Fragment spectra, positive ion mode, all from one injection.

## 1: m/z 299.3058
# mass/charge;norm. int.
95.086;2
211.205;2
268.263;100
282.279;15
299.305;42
Tentatively N-[3-(methylamino)propyl]tetradecanamide, CCCCCCCCCCCCCC(=O)NCCCNC or a related isomer (C18H38N2O, [M+H]+). Confidence 0.66. Retention 5.9 min.
Ranked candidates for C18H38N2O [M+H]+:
  N-[3-(methylamino)propyl]tetradecanamide, CCCCCCCCCCCCCC(=O)NCCCNC: 66%
  something else: 34%
Assigned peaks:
  m/z 268.263 C17H34NO+ loss of CH5N
  m/z 282.279 C18H36NO+ loss of NH3
  m/z 299.305 C18H39N2O+ precursor

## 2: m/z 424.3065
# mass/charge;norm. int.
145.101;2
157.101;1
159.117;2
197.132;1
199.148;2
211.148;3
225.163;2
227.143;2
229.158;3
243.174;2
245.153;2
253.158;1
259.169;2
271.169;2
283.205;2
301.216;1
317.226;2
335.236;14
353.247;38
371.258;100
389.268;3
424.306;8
[M+NH4]+ of C24H38O5; probably 3-Dehydrocholic acid, CC(CCC(=O)O)C1CCC2C3C(O)CC4CC(=O)CCC4(C)C3CC(O)C12C or a near isomer. Class: Steroids and steroid derivatives. Confidence 0.87. Retention 5.9 min.
Ranked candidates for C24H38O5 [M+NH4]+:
  3-Dehydrocholic acid, CC(CCC(=O)O)C1CCC2C3C(O)CC4CC(=O)CCC4(C)C3CC(O)C12C: 29%
  something else: 71%
Assigned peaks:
  m/z 335.236 C24H31O+ loss of H11NO4
  m/z 353.247 C24H33O2+ loss of H9NO3
  m/z 371.258 C24H35O3+ loss of 2 H2O + NH3
  m/z 424.306 C24H42NO5+ precursor

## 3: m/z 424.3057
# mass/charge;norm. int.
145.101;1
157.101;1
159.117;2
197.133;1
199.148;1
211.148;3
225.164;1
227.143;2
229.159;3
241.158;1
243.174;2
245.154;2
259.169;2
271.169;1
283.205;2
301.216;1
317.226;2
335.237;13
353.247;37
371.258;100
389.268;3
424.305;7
[M+NH4]+ of C24H38O5; best candidate, uncertain: 3-Dehydrocholic acid, CC(CCC(=O)O)C1CCC2C3C(O)CC4CC(=O)CCC4(C)C3CC(O)C12C. Confidence 0.53. Retention 6.0 min.
Ranked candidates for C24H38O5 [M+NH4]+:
  3-Dehydrocholic acid, CC(CCC(=O)O)C1CCC2C3C(O)CC4CC(=O)CCC4(C)C3CC(O)C12C: 53%
  something else: 47%
Assigned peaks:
  m/z 335.237 C24H31O+ loss of H11NO4
  m/z 353.247 C24H33O2+ loss of H9NO3
  m/z 371.258 C24H35O3+ loss of 2 H2O + NH3
  m/z 424.305 C24H42NO5+ precursor

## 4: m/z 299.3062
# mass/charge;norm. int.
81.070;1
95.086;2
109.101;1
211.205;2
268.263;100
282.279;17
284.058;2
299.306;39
Tentatively N-[3-(methylamino)propyl]tetradecanamide, CCCCCCCCCCCCCC(=O)NCCCNC or a related isomer (C18H38N2O, [M+H]+). Confidence 0.66. Retention 6.0 min.
Ranked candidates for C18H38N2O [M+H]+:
  N-[3-(methylamino)propyl]tetradecanamide, CCCCCCCCCCCCCC(=O)NCCCNC: 66%
  something else: 34%
Assigned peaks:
  m/z 268.263 C17H34NO+ loss of CH5N
  m/z 282.279 C18H36NO+ loss of NH3
  m/z 299.306 C18H39N2O+ precursor

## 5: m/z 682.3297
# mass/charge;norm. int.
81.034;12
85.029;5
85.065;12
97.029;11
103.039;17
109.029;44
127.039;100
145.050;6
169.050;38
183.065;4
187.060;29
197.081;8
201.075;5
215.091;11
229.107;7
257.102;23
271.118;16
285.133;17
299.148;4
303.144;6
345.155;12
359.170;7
Low-mass fragments fit 127.039 C6H7O3+, 109.029 C6H5O2+, 103.039 C4H7O3+, 97.029 C5H5O2+, 85.065 C5H9O+, 85.029 C4H5O2+, 81.034 C5H5O+. Retention 6.2 min.

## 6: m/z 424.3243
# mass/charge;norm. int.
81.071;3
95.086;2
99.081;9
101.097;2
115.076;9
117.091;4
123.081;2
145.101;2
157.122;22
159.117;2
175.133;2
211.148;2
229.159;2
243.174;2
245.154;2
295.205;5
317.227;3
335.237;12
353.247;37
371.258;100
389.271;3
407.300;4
Low-mass fragments fit 157.122 C9H17O2+, 115.076 C6H11O2+, 99.081 C6H11O+. Retention 6.2 min.

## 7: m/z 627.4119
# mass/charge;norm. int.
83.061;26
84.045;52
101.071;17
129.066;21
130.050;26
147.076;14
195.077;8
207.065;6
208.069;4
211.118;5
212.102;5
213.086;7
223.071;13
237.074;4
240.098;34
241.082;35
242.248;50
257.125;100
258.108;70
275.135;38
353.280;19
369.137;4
Low-mass fragments fit 147.076 C5H11N2O3+, 130.050 C5H8NO3+, 129.066 C5H9N2O2+, 101.071 C4H9N2O+, 84.045 C4H6NO+, 83.061 C4H7N2+. Retention 6.3 min.

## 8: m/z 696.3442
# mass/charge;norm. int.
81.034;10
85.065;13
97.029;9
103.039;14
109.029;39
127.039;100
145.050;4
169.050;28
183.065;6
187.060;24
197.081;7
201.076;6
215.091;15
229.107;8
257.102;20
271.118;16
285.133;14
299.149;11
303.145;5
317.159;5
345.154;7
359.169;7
Best ion formula, uncertain: C31H54NO16+. Confidence 0.59. Retention 6.3 min.
Ranked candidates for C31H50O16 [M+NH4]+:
  O-acyl sugar AS14, CCCC(C)C(=O)OC1C(COC(C)=O)OC(OC2(CO)OC(CO)C(OC(C)=O)C2O)C(OC(=O)C(C)C)C1OC(=O)C(C)CC: 10%
  something else: 90%
Assigned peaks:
  m/z 81.034 C5H5O+
  m/z 85.065 C5H9O+
  m/z 97.029 C5H5O2+
  m/z 103.039 C4H7O3+
  m/z 109.029 C6H5O2+
  m/z 127.039 C6H7O3+
  m/z 169.050 C8H9O4+
  m/z 183.065 C9H11O4+
  m/z 187.060 C8H11O5+
  m/z 197.081 C10H13O4+
  m/z 201.076 C9H13O5+
  m/z 215.091 C10H15O5+
  m/z 229.107 C11H17O5+
  m/z 257.102 C12H17O6+
  m/z 271.118 C13H19O6+
  m/z 285.133 C14H21O6+
  m/z 299.149 C15H23O6+
  m/z 303.145 C14H23O7+
  m/z 317.159 C15H25O7+
  m/z 345.154 C16H25O8+
  m/z 359.169 C17H27O8+

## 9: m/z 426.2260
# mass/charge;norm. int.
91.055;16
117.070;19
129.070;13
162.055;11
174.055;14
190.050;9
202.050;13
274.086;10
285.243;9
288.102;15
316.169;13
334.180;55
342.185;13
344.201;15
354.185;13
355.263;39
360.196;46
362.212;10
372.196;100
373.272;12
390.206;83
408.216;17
Ranked ion formulas (unconfirmed): C25H32NO5+, score 0.61; C17H36N3O7S+, score 0.19. Under C25H32NO5+: fragment formulas: 408.216 C25H30NO4+, 390.206 C25H28NO3+, 372.196 C25H26NO2+, 362.212 C24H28NO2+, 360.196 C24H26NO2+, 354.185 C25H24NO+, 344.201 C24H26NO+, 342.185 C24H24NO+, 334.180 C22H24NO2+, 316.169 C22H22NO+, 202.050 C11H8NO3+, 190.050 C10H8NO3+, 174.055 C10H8NO2+, 162.055 C9H8NO2+, 129.070 C10H9+, 117.070 C9H9+, 91.055 C7H7+. Neutral losses: H2O to 408.216, 2 H2O to 390.206, 3 H2O to 372.196. Retention 6.3 min.

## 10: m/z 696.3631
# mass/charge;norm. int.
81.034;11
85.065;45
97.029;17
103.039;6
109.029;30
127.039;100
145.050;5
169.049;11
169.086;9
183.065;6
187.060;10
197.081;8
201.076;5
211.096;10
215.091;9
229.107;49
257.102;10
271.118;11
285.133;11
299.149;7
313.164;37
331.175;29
Low-mass fragments fit 127.039 C6H7O3+, 109.029 C6H5O2+, 103.039 C4H7O3+, 97.029 C5H5O2+, 85.065 C5H9O+, 81.034 C5H5O+. Retention 6.4 min.

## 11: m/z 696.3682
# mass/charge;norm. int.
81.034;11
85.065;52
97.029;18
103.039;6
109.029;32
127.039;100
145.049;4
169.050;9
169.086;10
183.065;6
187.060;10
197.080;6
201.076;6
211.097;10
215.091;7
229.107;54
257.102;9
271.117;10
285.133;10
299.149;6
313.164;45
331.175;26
Low-mass fragments fit 127.039 C6H7O3+, 109.029 C6H5O2+, 103.039 C4H7O3+, 97.029 C5H5O2+, 85.065 C5H9O+, 81.034 C5H5O+. Retention 6.4 min.

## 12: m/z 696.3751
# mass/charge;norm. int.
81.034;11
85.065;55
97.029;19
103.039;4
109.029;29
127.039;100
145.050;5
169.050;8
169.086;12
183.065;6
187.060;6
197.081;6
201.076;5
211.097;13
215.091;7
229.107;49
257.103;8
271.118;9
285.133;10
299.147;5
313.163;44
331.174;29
Ranked ion formulas (unconfirmed): C39H54NO10+, score 0.33. Low-mass fragments fit 127.039 C6H7O3+, 109.029 C6H5O2+, 97.029 C5H5O2+, 85.065 C5H9O+, 81.034 C5H5O+. Retention 6.4 min.

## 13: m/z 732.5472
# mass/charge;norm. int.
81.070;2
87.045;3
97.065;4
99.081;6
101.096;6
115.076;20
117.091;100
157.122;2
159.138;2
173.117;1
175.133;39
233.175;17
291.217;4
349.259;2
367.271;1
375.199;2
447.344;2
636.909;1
Likely PPG (12), CC(O)COC(C)COC(C)COC(C)COC(C)COC(C)COC(C)COC(C)COC(C)COC(C)COC(C)COC(C)CO (C36H74O13, [M+NH4]+). Class: Organooxygen compounds. Confidence 0.89. Retention 6.4 min.
Ranked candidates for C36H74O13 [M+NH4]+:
  PPG (12), CC(O)COC(C)COC(C)COC(C)COC(C)COC(C)COC(C)COC(C)COC(C)COC(C)COC(C)COC(C)CO: 89%
  something else: 11%
Assigned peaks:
  m/z 99.081 C6H11O+
  m/z 101.096 C6H13O+
  m/z 115.076 C6H11O2+
  m/z 117.091 C6H13O2+
  m/z 175.133 C9H19O3+
  m/z 233.175 C12H25O4+

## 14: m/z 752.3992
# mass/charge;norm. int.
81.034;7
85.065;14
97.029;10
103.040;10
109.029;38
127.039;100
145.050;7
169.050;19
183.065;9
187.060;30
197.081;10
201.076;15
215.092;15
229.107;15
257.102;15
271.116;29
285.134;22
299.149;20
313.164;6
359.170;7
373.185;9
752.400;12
Ranked ion formulas (unconfirmed): C42H58NO11+, score 0.30. Low-mass fragments fit 127.039 C6H7O3+, 109.029 C6H5O2+, 103.040 C4H7O3+, 97.029 C5H5O2+, 85.065 C5H9O+, 81.034 C5H5O+. Retention 6.5 min.

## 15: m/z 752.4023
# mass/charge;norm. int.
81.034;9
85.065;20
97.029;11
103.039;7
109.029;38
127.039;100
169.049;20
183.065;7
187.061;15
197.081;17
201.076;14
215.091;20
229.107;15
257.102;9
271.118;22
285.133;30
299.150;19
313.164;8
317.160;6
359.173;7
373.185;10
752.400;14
Ranked ion formulas (unconfirmed): C42H58NO11+, score 0.12. Low-mass fragments fit 127.039 C6H7O3+, 109.029 C6H5O2+, 103.039 C4H7O3+, 97.029 C5H5O2+, 85.065 C5H9O+, 81.034 C5H5O+. Retention 6.5 min.

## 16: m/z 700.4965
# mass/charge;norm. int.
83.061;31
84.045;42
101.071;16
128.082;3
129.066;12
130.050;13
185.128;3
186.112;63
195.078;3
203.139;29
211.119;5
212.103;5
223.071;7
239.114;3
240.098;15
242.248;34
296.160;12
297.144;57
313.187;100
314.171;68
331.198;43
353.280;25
Low-mass fragments fit 130.050 C5H8NO3+, 129.066 C5H9N2O2+, 101.071 C4H9N2O+, 84.045 C4H6NO+, 83.061 C4H7N2+. Retention 6.6 min.

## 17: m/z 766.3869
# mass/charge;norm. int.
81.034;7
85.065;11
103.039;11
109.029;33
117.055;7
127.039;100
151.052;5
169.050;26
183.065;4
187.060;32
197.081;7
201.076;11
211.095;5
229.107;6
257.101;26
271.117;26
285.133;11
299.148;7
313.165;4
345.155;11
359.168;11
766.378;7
Low-mass fragments fit 127.039 C6H7O3+, 117.055 C5H9O3+, 109.029 C6H5O2+, 103.039 C4H7O3+, 85.065 C5H9O+, 81.034 C5H5O+. Retention 6.6 min.

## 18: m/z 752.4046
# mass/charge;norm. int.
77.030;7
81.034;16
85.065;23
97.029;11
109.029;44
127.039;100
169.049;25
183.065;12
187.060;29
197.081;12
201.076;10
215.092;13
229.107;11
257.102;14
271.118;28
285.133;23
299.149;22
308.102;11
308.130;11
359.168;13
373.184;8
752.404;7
Low-mass fragments fit 127.039 C6H7O3+, 109.029 C6H5O2+, 97.029 C5H5O2+, 85.065 C5H9O+, 81.034 C5H5O+. Retention 6.6 min.

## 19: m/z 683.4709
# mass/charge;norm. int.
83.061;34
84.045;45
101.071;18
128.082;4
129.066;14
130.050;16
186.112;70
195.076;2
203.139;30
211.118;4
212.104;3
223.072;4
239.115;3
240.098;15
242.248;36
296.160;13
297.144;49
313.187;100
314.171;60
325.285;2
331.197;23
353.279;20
Best ion formula, uncertain: C34H63N6O8+. Confidence 0.61. Retention 6.6 min.
Assigned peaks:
  m/z 83.061 C4H7N2+
  m/z 84.045 C4H6NO+
  m/z 101.071 C4H9N2O+
  m/z 128.082 C5H10N3O+
  m/z 129.066 C5H9N2O2+
  m/z 130.050 C5H8NO3+
  m/z 186.112 C9H16NO3+
  m/z 203.139 C9H19N2O3+
  m/z 240.098 C10H14N3O4+
  m/z 242.248 C15H32NO+
  m/z 296.160 C14H22N3O4+
  m/z 297.144 C14H21N2O5+
  m/z 314.171 C14H24N3O5+
  m/z 331.197 C14H27N4O5+
  m/z 353.279 C20H37N2O3+

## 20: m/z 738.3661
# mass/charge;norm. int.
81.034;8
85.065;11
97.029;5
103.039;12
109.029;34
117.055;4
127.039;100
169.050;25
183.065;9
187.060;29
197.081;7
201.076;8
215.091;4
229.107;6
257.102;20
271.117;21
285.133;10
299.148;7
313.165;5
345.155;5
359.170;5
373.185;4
Low-mass fragments fit 127.039 C6H7O3+, 109.029 C6H5O2+, 103.039 C4H7O3+, 97.029 C5H5O2+, 85.065 C5H9O+, 81.034 C5H5O+. Retention 6.6 min.

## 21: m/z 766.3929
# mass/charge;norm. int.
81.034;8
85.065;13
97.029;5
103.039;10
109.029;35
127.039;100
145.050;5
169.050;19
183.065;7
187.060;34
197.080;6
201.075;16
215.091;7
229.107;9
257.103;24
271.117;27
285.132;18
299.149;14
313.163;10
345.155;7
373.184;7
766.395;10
Best ion formula, uncertain: C44H57NNaO9+. Another ion of the same compound would help confirm this. Confidence 0.87. Retention 6.6 min.
Assigned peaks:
  m/z 81.034 C5H5O+
  m/z 85.065 C5H9O+
  m/z 97.029 C5H5O2+
  m/z 103.039 C4H7O3+
  m/z 109.029 C6H5O2+
  m/z 127.039 C6H7O3+
  m/z 145.050 C6H9O4+
  m/z 169.050 C8H9O4+
  m/z 183.065 C9H11O4+
  m/z 187.060 C8H11O5+
  m/z 197.080 C10H13O4+
  m/z 201.075 C9H13O5+
  m/z 215.091 C10H15O5+
  m/z 229.107 C11H17O5+
  m/z 257.103 C12H17O6+
  m/z 271.117 C13H19O6+
  m/z 299.149 C15H23O6+
  m/z 313.163 C14H26NaO6+
  m/z 345.155 C16H25O8+
  m/z 766.395 C44H57NNaO9+ precursor

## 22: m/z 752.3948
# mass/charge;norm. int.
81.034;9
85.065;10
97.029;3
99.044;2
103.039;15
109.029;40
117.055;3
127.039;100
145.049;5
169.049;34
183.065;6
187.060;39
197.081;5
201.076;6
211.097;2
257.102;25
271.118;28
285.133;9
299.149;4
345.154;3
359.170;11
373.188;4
Ranked ion formulas (unconfirmed): C49H54NO6+, score 0.36. Low-mass fragments fit 127.039 C6H7O3+, 109.029 C6H5O2+, 103.039 C4H7O3+, 85.065 C5H9O+, 81.034 C5H5O+. Retention 6.6 min.

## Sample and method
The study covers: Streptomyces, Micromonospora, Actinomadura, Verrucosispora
MS platform: Q Exactive
Preparation in this study: Strains grown 7 days in medium A1 at 30 C, broth extracted with EtOAc, dissolved in MeOH at 2 mg/mL; Vanquish UHPLC, Kinetex C18 column, Q Exactive positive mode DDA.
Material: bacterial culture crude extract
Extract: ethyl acetate
Time: 7 days
Strain: PTE-049
Method: Q Exactive, C18, positive mode
Medium: medium A1
Project: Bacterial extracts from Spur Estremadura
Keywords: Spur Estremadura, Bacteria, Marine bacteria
